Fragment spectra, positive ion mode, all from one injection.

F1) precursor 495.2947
Major (>20%): [155.1169 [C8H15N2O+] 466.2662 [C27H36N3O4+ loss of CH3N] 495.2921 [C28H39N4O4+ precursor]]
Moderate (5-20%): [100.0756 [C5H10NO+] 112.1119 [C7H14N+] 129.1380 [C7H17N2+] 213.0899 [C14H13O2+] 225.0897 [C15H13O2+] 229.2012 [C11H25N4O+] 253.0840 [C16H13O3+] 271.0949 350.1713 421.2098 [C25H29N2O4+ loss of C3H10N2] 422.2135 452.2492 [C26H34N3O4+ loss of C2H5N] 467.2701 478.2672 [C28H36N3O4+ loss of NH3] 479.2691]
Minor (<5%): [84.0814 [C5H10N+] 98.0959 [C6H12N+] 113.0705 [C5H9N2O+] 169.1328 [C9H17N2O+] 171.1479 [C9H19N2O+] 212.1741 [C11H22N3O+] 324.1561 351.1782 [C20H23N4O2+] 368.1855 [C22H26NO4+] 453.2528]
Best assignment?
C28H39N4O4+; most likely C28H38N4O4 as [M+H]+. No structure assigned. Class: Macrolactams. Confidence 0.77. It comes off at 3.2 min.
Chance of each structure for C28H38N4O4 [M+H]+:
  O=C1CC2NCCCNCCCCN(CCCN1)C(=O)CCc1ccc(O)c(c1)Oc1ccc2cc1 (in silico), p=0.17
  not listed, p=0.83

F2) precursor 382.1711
Major (>20%): [152.0553 164.0561 [C6H6N5O+] 220.1170]
Moderate (5-20%): [110.0702 [C5H8N3+] 120.0801 [C8H10N+] 128.1064 [C7H14NO+] 136.0742 [C8H10NO+] 137.0593 [C8H9O2+] 140.0504 146.0594 [C9H8NO+] 153.0600 173.1280 [C8H17N2O2+] 178.1357 179.0676 221.1303 236.1261 [C13H18NO3+]]
Minor (<5%): [107.0493 [C7H7O+] 166.0487 [C8H8NO3+] 215.1412 230.0520]
Annotation?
C16H24N5O6+; most likely C16H23N5O6 as [M+H]+. No structure assigned. A better scan would help confirm this. Confidence 0.85. It comes off at 3.1 min.

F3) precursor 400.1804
Major (>20%): [152.0557 [C5H6N5O+] 164.0553 238.1272]
Moderate (5-20%): [220.1165 [C9H18NO5+] 239.1300]
Identity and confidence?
Best ion formula, uncertain: C16H26N5O7+. Confidence 0.69. It comes off at 2.9 min.

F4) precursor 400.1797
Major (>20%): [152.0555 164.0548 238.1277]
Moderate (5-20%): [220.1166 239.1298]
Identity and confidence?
Best ion formula, uncertain: C16H26N5O7+. Confidence 0.69. It comes off at 2.8 min.

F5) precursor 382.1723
Major (>20%): [152.0558 [C5H6N5O+] 164.0553 220.1180 [C10H14N5O+]]
Moderate (5-20%): [110.0705 [C5H8N3+] 120.0814 131.0463 136.0725 146.0607 153.0578 173.1278 [C8H17N2O2+]]
Minor (<5%): [91.0535 [C7H7+] 137.0580 [C8H9O2+] 165.0575 173.0919 [C7H13N2O3+] 221.1167 [C13H17O3+] 223.1045]
Which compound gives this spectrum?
C16H24N5O6+; most likely C16H23N5O6 as [M+H]+. No structure assigned. Confidence 0.87. It comes off at 3.1 min.

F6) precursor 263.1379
Major (>20%): [103.0508 120.0793 [C8H10N+] 142.0636 [C10H8N+] 170.0576 171.0662 [C11H9NO+•]]
Moderate (5-20%): [84.0438 [C4H6NO+] 84.0819 110.0772 114.1147 115.0540 [C9H7+] 118.0634 121.0904 130.0576 141.0603 143.0669 177.0631 188.0691 [C11H10NO2+ loss of C3H9NO] 213.0397]
Minor (<5%): [95.0461 105.0524 115.0931 125.0778 146.0670 151.1163 158.0113 159.0986 163.0805 221.1018]
What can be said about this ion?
C14H19N2O3+; most likely C14H18N2O3 as [M+H]+. No structure assigned. A better scan would help confirm this. Confidence 0.75. It comes off at 2.9 min.

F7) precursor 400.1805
Major (>20%): [152.0552 238.1267 [C9H20NO6+]]
Moderate (5-20%): [110.0671 164.0560 [C6H6N5O+] 239.1280]
Minor (<5%): [129.1041 165.0667 221.1132 [C8H17N2O5+]]
Which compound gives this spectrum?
Best ion formula, uncertain: C16H26N5O7+. Confidence 0.69. It comes off at 2.7 min.

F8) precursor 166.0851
Major (>20%): [103.0544 [C8H7+ loss of CH5NO2] 120.0805 [C8H10N+ loss of CH2O2]]
Moderate (5-20%): [77.0398 91.0551 102.0476 104.0575 118.0657]
Minor (<5%): [119.0735]
Annotation?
C9H12NO2+; most likely C9H11NO2 as [M+H]+. No structure assigned. A better scan would help confirm this. Confidence 0.80. It comes off at 0.9 min.
Chance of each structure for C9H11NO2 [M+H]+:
  Phenylalanine, NC(Cc1ccccc1)C(=O)O, p=0.26
  not listed, p=0.74

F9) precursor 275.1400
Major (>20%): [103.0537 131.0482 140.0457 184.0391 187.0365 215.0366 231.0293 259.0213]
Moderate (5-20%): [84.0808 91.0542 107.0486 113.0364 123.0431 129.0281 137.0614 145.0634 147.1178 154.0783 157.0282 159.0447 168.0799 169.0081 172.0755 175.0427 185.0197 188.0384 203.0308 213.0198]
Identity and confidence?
Low-mass fragments fit 103.0537 C8H7+, 91.0542 C7H7+, 84.0808 C5H10N+. It comes off at 3.1 min.

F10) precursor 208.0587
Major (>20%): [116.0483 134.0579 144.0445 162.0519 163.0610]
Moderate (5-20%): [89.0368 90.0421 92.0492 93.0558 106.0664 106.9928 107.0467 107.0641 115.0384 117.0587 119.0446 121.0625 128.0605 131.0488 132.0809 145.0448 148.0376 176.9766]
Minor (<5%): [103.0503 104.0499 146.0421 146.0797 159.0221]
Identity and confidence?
Best ion formula, uncertain: C10H10NO4+. This spectrum alone may not be enough to confirm it. It comes off at 2.7 min.

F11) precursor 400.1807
Major (>20%): [152.0543 [C4H10NO5+] 164.0568 238.1281 [C10H16N5O2+]]
Moderate (5-20%): [153.0578 185.1672 220.1186 [C10H14N5O+] 239.1322]
Minor (<5%): [141.1019 [C7H13N2O+]]
Annotation?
Best ion formula, uncertain: C16H26N5O7+. Confidence 0.69. It comes off at 2.7 min.

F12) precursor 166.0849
Major (>20%): [91.0561 103.0543 [C8H7+ loss of CH5NO2] 120.0809 [C8H10N+ loss of CH2O2]]
Moderate (5-20%): [77.0400 102.0467 104.0564]
Minor (<5%): [93.0718 118.0668]
What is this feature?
[M+H]+ of C9H11NO2; best candidate, uncertain: Phenylalanine, NC(Cc1ccccc1)C(=O)O. Confidence 0.68. It comes off at 0.6 min.
Chance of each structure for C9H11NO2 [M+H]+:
  Phenylalanine, NC(Cc1ccccc1)C(=O)O, p=0.68
  not listed, p=0.32

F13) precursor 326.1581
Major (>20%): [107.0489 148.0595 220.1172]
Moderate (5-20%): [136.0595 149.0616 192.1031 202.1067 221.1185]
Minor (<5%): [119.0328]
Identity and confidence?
Tentative formulas, best first: C16H24NO6+, score 0.65. Assuming C16H24NO6+: assigned ions: 220.1172 C9H18NO5+, 202.1067 C9H16NO4+, 119.0328 C4H7O4+, 107.0489 C7H7O+. It comes off at 3.0 min.

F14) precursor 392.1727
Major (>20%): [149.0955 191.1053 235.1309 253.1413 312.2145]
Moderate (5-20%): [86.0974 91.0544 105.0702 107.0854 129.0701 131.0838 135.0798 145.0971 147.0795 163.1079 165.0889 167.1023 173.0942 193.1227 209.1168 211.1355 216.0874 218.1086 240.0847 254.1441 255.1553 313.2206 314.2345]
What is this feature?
Low-mass fragments fit 129.0701 C10H9+, 107.0854 C8H11+, 105.0702 C8H9+, 91.0544 C7H7+. It comes off at 3.1 min.

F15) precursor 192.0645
Major (>20%): [91.0560 106.0663 128.0491 [C9H6N+ loss of CH2O2 + H2O] 129.0480 134.0597 [C8H8NO+ loss of C2H2O2] 146.0591 [C9H8NO+ loss of CH2O2]]
Moderate (5-20%): [101.0395 103.0569 104.0499 [C7H6N+ loss of C3H4O3] 105.0706 107.0502 107.0713 [C7H9N+•] 110.0712 118.0658 119.0490 [C8H7O+ loss of C2H3NO2] 132.0432 [C8H6NO+ loss of C2H4O2] 133.0440 134.0995 135.0611 147.0606 150.0877 181.0688]
Minor (<5%): [108.0792 [C7H10N+ loss of C3O3] 117.0535 165.0719]
What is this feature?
[M+H]+ of C10H9NO3; best candidate, uncertain: (2-oxo-2,3-dihydro-1H-indol-3-yl)acetic acid, O=C(O)CC1C(O)=Nc2ccccc21. This spectrum alone may not be enough to confirm it. Confidence 0.51. It comes off at 3.1 min.
Chance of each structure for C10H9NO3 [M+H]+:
  (2-oxo-2,3-dihydro-1H-indol-3-yl)acetic acid, O=C(O)CC1C(O)=Nc2ccccc21, p=0.51
  not listed, p=0.49

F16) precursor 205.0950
Major (>20%): [91.0563 115.0548 117.0574 [C8H7N+•] 118.0654 [C8H8N+ loss of C3H5NO2] 130.0645 [C9H8N+ loss of C2H5NO2] 142.0632 143.0724 [C10H9N+•] 144.0759]
Moderate (5-20%): [92.0549 105.0679 111.0932 116.0582 119.0683 128.0455 132.0807 [C9H10N+ loss of C2H3NO2] 141.0630 144.0441 [C9H6NO+ loss of C2H7NO] 146.0581 162.0569 170.0612]
Minor (<5%): [90.0449 103.0565 120.0688 131.0689 140.0486 [C10H6N+ loss of CH7NO2] 157.0791 159.0965]
What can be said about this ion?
C11H13N2O2+; most likely C11H12N2O2 as [M+H]+. No structure assigned. A better scan would help confirm this. Confidence 0.74. It comes off at 2.5 min.
Chance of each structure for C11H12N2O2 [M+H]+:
  Tryptophan, NC(Cc1c[nH]c2ccccc12)C(=O)O, p=0.11
  not listed, p=0.89

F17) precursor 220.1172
Major (>20%): [119.0345 [C5H3N4+] 148.0599 [C6H6N5+ loss of C4H8O]]
Moderate (5-20%): [121.0500 [C5H5N4+ loss of C5H9NO] 136.0604 [C5H6N5+ loss of C5H8O] 137.0452 [C5H5N4O+ loss of C5H9N] 149.0604 160.0595 220.1182 [C10H14N5O+ precursor]]
What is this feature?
[M+H]+ of C10H13N5O; best candidate, uncertain: Zeatin, CC(=CCNc1nc[nH]c2ncnc1-2)CO. Class: Imidazopyrimidines. Confidence 0.58. It comes off at 0.3 min.
Chance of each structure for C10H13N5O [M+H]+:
  Zeatin, CC(=CCNc1nc[nH]c2ncnc1-2)CO, p=0.58
  3-ethyl-1-(7H-purin-6-yl)azetidin-3-ol, CCC1(O)CN(c2ncnc3nc[nH]c23)C1, p=0.09
  not listed, p=0.33

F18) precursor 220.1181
Major (>20%): [119.0353 [C5H3N4+] 148.0610 [C6H6N5+ loss of C4H8O]]
Moderate (5-20%): [121.0506 [C5H5N4+ loss of C5H9NO] 136.0615 [C5H6N5+ loss of C5H8O] 137.0458 [C5H5N4O+ loss of C5H9N] 149.0641 160.0595 220.1174 [C10H14N5O+ precursor]]
Minor (<5%): [94.0396 [C4H4N3+] 202.1078 [C10H12N5+ loss of H2O]]
Which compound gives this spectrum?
[M+H]+ of C10H13N5O; best candidate, uncertain: Zeatin, CC(=CCNc1nc[nH]c2ncnc1-2)CO. Class: Imidazopyrimidines. Confidence 0.58. It comes off at 0.3 min.
Chance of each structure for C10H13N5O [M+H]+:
  Zeatin, CC(=CCNc1nc[nH]c2ncnc1-2)CO, p=0.58
  3-ethyl-1-(7H-purin-6-yl)azetidin-3-ol, CCC1(O)CN(c2ncnc3nc[nH]c23)C1, p=0.09
  not listed, p=0.33

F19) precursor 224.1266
Major (>20%): [121.0282 [C7H5O2+]]
Moderate (5-20%): [93.0334 [C6H5O+] 111.0436 [C6H7O2+] 122.0326 128.0492 [C9H6N+ loss of C3H12O3] 146.0596 [C9H8NO+ loss of C3H10O2] 163.0378 165.0528 [C9H9O3+ loss of C3H9N]]
Identity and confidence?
Best ion formula, uncertain: C12H18NO3+. Class: Benzene and substituted derivatives. Confidence 0.60. It comes off at 1.6 min.
Chance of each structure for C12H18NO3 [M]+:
  4-Hydroxybenzoylcholine, C[N+](C)(C)CCOC(=O)c1ccc(O)cc1, p=0.08
  2-(3-hydroxybenzoyl)oxyethyl-trimethylazanium, C[N+](C)(C)CCOC(=O)c1cccc(O)c1, p=0.07
  not listed, p=0.85

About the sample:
Listed for the study as a whole: Homo sapiens, Bacteria
Acquired on: Orbitrap Fusion
Preparation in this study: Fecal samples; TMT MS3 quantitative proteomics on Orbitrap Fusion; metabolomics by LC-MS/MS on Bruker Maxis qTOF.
Project: UC Severity Multiomics MSV000082094
